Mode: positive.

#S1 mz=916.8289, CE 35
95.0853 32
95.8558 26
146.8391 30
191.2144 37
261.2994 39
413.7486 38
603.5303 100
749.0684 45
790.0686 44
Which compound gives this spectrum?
Tentative composition C58H110NO6+. Some main peaks are unassigned, so the spectrum may be mixed. Eluted at 811 s.

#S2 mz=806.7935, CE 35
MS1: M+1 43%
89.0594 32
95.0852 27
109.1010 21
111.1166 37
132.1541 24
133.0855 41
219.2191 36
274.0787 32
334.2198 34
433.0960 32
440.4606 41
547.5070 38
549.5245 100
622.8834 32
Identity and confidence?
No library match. No formula scored well. Fragments with one fitting formula: 111.1166 C8H15+, 109.1010 C8H13+, 95.0852 C7H11+, 89.0594 C4H9O2+. Often a marker: 89.0594 (polyethylene glycol unit); isomers are possible. Eluted at 812 s.

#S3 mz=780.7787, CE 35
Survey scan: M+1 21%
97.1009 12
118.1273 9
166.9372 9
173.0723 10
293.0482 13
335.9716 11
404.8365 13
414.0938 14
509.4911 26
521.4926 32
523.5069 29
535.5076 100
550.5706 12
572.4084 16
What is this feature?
Tentative composition C50H102NO4+. Some main peaks are unassigned, so the spectrum may be mixed. Eluted at 812 s.

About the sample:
Source: Homo sapiens
Mass spectrometer: Obitrap ID-X Tribrid
Study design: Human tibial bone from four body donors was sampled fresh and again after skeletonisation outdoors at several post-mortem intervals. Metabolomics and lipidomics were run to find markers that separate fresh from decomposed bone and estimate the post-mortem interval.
Sample: clinical group: deceased body donor; time: 219 days post-mortem; material: tibial bone; method: reversed-phase C18, positive ESI, lipidomics; decomposition stage: Skeletonised
Data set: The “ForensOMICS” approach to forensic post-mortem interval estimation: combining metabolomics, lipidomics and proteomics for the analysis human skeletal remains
